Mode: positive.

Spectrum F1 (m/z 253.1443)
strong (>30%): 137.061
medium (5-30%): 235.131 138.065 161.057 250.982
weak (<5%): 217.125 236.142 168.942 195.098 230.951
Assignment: Tentative composition C14H21O4+. Elutes at 3.7 min.
Fragment ions: m/z 137.061 C8H9O2+ (C6H12O2 lost) | m/z 235.131 C14H19O3+ (H2O lost)

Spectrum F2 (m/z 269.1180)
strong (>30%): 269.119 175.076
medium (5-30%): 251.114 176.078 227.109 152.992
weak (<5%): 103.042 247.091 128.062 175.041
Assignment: The ion is C17H17O3+. Elutes at 3.7 min.
Possible structures for C17H18O4 [M+H-H2O]+ (probability): Diphenolic acid, CC(CCC(=O)O)(c1ccc(O)cc1)c1ccc(O)cc1 0.26 | not listed 0.74
Fragment ions: m/z 175.076 C11H11O2+ (C6H6O lost) | m/z 227.109 C15H15O2+ (C2H2O lost) | m/z 269.119 precursor

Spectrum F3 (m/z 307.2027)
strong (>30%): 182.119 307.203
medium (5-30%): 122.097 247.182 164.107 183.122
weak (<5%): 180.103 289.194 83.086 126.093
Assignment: Tentative composition C17H27N2O3+. Elutes at 3.7 min.
Fragment ions: m/z 122.097 C8H12N+ (C9H15NO3 lost) | m/z 164.107 C10H14NO+ (C7H13NO2 lost) | m/z 180.103 C10H14NO2+ (C7H13NO lost) | m/z 182.119 C10H16NO2+ (C7H11NO lost) | m/z 247.182 C15H23N2O+ (C2H4O2 lost) | m/z 307.203 precursor

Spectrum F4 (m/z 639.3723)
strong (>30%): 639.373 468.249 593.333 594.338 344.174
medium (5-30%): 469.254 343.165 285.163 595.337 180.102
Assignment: Likely formula C35H50N4O7 ([M+H]+, ion C35H51N4O7+). Class: Tetrapyrroles and derivatives. Elutes at 3.8 min.
Fragment ions: m/z 180.102 C10H14NO2+ | m/z 285.163 C22H21+ | m/z 343.165 C19H23N2O4+ | m/z 344.174 C22H22N3O+ | m/z 468.249 C26H34N3O5+ (C9H17NO2 lost) | m/z 593.333 C33H45N4O6+ (C2H6O lost)

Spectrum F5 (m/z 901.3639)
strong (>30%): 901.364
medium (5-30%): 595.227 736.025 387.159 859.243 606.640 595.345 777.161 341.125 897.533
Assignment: Tentative composition C48H54N4NaO12+. Another ion of the same compound would help confirm this. Elutes at 3.8 min.

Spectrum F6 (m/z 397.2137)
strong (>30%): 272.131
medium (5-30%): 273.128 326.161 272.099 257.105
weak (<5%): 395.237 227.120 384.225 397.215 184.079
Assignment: The ion is C23H29N2O4+. This scan alone may not settle the call. Elutes at 3.8 min.

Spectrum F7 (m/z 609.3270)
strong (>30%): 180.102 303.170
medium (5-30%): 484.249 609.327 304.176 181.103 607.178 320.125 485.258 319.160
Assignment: Tentative composition C33H45N4O7+. This scan alone may not settle the call. Elutes at 3.8 min.
Fragment ions: m/z 180.102 C10H14NO2+ | m/z 303.170 C17H23N2O3+ | m/z 319.160 C12H23N4O6+ | m/z 320.125 C15H18N3O5+ | m/z 484.249 C31H34NO4+ (C2H11N3O3 lost) | m/z 609.327 precursor

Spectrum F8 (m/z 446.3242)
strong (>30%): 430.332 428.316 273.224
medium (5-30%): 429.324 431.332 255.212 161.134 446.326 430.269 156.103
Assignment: The ion is C27H44NO4+. Elutes at 3.8 min.

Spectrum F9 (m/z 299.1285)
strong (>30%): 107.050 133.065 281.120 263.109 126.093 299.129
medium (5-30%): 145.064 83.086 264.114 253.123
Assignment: Tentatively Enterolactone, O=C1OCC(Cc2cccc(O)c2)C1Cc1cccc(O)c1 (C18H18O4, [M+H]+). This scan alone may not settle the call. Elutes at 3.8 min.
Possible structures for C18H18O4 [M+H]+ (probability): Enterolactone, O=C1OCC(Cc2cccc(O)c2)C1Cc1cccc(O)c1 0.54 | 3,4-bis[(4-hydroxyphenyl)methyl]oxolan-2-one, O=C1OCC(Cc2ccc(O)cc2)C1Cc1ccc(O)cc1 0.06 | not listed 0.40
Fragment ions: m/z 83.086 C6H11+ | m/z 107.050 C7H7O+ (C11H12O3 lost) | m/z 133.065 C9H9O+ (C9H10O3 lost) | m/z 145.064 C10H9O+ (C8H10O3 lost) | m/z 253.123 C17H17O2+ (CH2O2 lost) | m/z 299.129 precursor

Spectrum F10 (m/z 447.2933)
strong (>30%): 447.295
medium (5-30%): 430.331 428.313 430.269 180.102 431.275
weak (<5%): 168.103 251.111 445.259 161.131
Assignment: Tentative composition C21H44NaO8+. Another ion of the same compound would help confirm this. Elutes at 3.9 min.

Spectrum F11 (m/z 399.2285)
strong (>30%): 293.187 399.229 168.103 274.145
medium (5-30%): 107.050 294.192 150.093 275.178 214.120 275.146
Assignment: Likely formula C23H30N2O4 ([M+H]+, ion C23H31N2O4+). Elutes at 3.9 min.
Fragment ions: m/z 107.050 C7H7O+ | m/z 168.103 C9H14NO2+ | m/z 274.145 C16H20NO3+ (C7H11NO lost) | m/z 275.178 C21H23+ (C2H8N2O4 lost) | m/z 293.187 C16H25N2O3+ (C7H6O lost) | m/z 399.229 precursor

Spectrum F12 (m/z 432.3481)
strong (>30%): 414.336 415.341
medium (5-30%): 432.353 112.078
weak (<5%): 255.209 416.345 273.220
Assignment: The ion is C27H46NO3+. This scan alone may not settle the call. Elutes at 4.0 min.
Fragment ions: m/z 414.336 C27H44NO2+ (H2O lost) | m/z 432.353 precursor

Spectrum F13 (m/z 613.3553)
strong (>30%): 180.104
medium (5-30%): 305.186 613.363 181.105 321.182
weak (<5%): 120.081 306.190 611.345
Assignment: Likely formula C33H48N4O7 ([M+H]+, ion C33H49N4O7+). Elutes at 4.0 min.

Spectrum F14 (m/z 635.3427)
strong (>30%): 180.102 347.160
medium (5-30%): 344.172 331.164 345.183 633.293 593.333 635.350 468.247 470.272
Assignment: Tentative composition C33H48N4NaO7+. Another ion of the same compound would help confirm this. Elutes at 4.1 min.
Fragment ions: m/z 180.102 C10H14NO2+

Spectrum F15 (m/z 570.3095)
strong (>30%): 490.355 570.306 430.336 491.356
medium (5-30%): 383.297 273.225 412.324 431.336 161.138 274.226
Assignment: Likely formula C29H47NO8S ([M+H]+, ion C29H48NO8S+). Elutes at 4.1 min.
Fragment ions: m/z 273.225 C16H33OS+ | m/z 490.355 C29H48NO5+ (SO3 lost) | m/z 570.306 precursor

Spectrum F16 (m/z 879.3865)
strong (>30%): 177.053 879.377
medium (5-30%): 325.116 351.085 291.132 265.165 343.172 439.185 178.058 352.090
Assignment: Likely formula C48H54N4O12 ([M+H]+, ion C48H55N4O12+). This scan alone may not settle the call. Elutes at 4.1 min.

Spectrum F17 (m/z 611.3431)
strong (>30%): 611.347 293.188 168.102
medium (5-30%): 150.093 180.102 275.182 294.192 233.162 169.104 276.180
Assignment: Likely formula C33H46N4O7 ([M+H]+, ion C33H47N4O7+). This scan alone may not settle the call. Elutes at 4.1 min.
Fragment ions: m/z 168.102 C9H14NO2+ | m/z 180.102 C10H14NO2+ | m/z 276.180 C13H26NO5+ | m/z 611.347 precursor

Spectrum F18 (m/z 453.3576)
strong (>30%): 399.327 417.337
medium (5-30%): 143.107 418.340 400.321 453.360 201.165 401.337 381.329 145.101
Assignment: Likely formula C27H48O5 ([M+H]+, ion C27H49O5+). Elutes at 4.2 min.
Fragment ions: m/z 143.107 C8H15O2+ | m/z 145.101 C11H13+ | m/z 201.165 C15H21+ | m/z 399.327 C27H43O2+ (3 H2O lost) | m/z 417.337 C27H45O3+ (2 H2O lost) | m/z 453.360 precursor

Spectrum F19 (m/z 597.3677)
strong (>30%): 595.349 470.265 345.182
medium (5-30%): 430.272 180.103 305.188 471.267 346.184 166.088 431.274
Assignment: The ion is C33H49N4O6+. Elutes at 4.2 min.
Fragment ions: m/z 166.088 C9H12NO2+ | m/z 180.103 C10H14NO2+ | m/z 345.182 C19H25N2O4+ | m/z 470.265 C26H36N3O5+ (C7H13NO lost)

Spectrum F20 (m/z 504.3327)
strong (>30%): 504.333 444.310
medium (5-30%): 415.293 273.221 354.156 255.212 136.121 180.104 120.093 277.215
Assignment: Tentative composition C29H46NO6+. Elutes at 4.2 min.

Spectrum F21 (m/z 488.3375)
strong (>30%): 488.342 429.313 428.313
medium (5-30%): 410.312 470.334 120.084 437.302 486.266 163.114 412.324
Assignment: No formula scored well. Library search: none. Elutes at 4.3 min.

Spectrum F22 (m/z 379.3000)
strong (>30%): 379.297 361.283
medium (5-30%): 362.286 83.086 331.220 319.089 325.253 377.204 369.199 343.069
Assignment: Small ions: 83.086 C6H11+. No formula scored well. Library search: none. Elutes at 4.3 min.

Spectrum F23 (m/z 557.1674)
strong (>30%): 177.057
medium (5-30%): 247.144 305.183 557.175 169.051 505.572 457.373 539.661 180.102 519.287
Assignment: Tentative composition C26H30NaO12+. This scan alone may not settle the call. Some main peaks are unassigned, so the spectrum may be mixed. Elutes at 4.4 min.

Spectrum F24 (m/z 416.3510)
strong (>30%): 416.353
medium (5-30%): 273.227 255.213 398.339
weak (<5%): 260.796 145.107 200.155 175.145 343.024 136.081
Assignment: Tentative composition C27H46NO2+. Elutes at 4.4 min.

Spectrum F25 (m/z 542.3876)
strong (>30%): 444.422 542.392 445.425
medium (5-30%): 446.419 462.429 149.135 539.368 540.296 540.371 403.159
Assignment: Likely formula C30H55NO5S ([M+H]+, ion C30H56NO5S+). This scan alone may not settle the call. Elutes at 4.4 min.
Fragment ions: m/z 444.422 C30H54NO+ (H2O4S lost) | m/z 462.429 C30H56NO2+ (SO3 lost) | m/z 542.392 precursor

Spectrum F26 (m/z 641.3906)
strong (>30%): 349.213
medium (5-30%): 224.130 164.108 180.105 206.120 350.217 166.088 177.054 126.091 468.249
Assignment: Tentative composition C35H53N4O7+. This scan alone may not settle the call. Elutes at 4.4 min.
Fragment ions: m/z 126.091 C7H12NO+ | m/z 164.108 C10H14NO+ | m/z 224.130 C12H18NO3+ | m/z 349.213 C19H29N2O4+ | m/z 468.249 C26H34N3O5+ (C9H19NO2 lost)

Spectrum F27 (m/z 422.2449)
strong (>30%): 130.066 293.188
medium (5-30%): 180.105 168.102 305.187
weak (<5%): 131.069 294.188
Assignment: Likely formula C25H31N3O3 ([M+H]+, ion C25H32N3O3+). Elutes at 4.4 min.
Fragment ions: m/z 130.066 C9H8N+ | m/z 168.102 C9H14NO2+ | m/z 305.187 C17H25N2O3+ (C8H7N lost)

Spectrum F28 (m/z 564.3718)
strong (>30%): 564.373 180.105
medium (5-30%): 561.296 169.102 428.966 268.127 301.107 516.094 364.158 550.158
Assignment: Tentative composition C30H55NNaO5S+. Another ion of the same compound would help confirm this. Elutes at 4.4 min.

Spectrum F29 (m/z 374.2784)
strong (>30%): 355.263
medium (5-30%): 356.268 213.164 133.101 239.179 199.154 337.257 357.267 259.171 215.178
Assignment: Tentative formulas, best first: C22H36N3O2+ (57% of fragment height). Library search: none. Elutes at 4.5 min.

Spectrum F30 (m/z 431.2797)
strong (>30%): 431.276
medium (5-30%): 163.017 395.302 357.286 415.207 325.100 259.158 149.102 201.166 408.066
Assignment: Tentative composition C24H40NaO5+. This scan alone may not settle the call. Elutes at 4.5 min.

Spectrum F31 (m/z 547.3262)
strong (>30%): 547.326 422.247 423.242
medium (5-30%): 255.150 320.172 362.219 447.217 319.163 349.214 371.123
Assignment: Tentative composition C32H43N4O4+. This scan alone may not settle the call. Elutes at 4.6 min.
Fragment ions: m/z 255.150 C16H19N2O+ | m/z 319.163 C17H23N2O4+ | m/z 547.326 precursor

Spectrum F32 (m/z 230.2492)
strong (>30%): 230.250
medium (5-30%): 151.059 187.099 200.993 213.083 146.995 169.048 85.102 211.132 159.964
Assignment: Tentative composition C14H32NO+. This scan alone may not settle the call. Elutes at 4.6 min.

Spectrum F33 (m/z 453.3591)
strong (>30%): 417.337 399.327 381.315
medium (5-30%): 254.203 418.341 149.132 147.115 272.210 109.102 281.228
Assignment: The ion is C27H49O5+. Elutes at 4.7 min.

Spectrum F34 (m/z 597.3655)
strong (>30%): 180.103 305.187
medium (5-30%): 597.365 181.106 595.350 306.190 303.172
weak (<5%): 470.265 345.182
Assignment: [M+H]+ of C33H48N4O6, probably Stercobilinogen, CCC1C(=O)NC(Cc2[nH]c(Cc3[nH]c(CC4NC(=O)C(C)C4CC)c(C)c3CCC(=O)O)c(CCC(=O)O)c2C)C1C. Class: Tetrapyrroles and derivatives. Elutes at 4.7 min.
Possible structures for C33H48N4O6 [M+H]+ (probability): Stercobilinogen, CCC1C(=O)NC(Cc2[nH]c(Cc3[nH]c(CC4NC(=O)C(C)C4CC)c(C)c3CCC(=O)O)c(CCC(=O)O)c2C)C1C 0.72 | not listed 0.28
Fragment ions: m/z 180.103 C10H14NO2+ | m/z 303.172 C17H23N2O3+ | m/z 305.187 C17H25N2O3+ | m/z 345.182 C19H25N2O4+ | m/z 470.265 C26H36N3O5+ (C7H13NO lost) | m/z 597.365 precursor

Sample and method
Organism or sample type: Homo sapiens
MS platform: impact
Study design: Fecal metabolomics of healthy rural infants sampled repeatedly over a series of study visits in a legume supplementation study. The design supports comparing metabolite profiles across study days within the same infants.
Extract: ethanol-water (9:1)
Method: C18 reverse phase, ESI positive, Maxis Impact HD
Material: feces
Clinical group: healthy
Time: day 0
Data set: Malawi Legume Study
Keywords: Stool, metabolomics
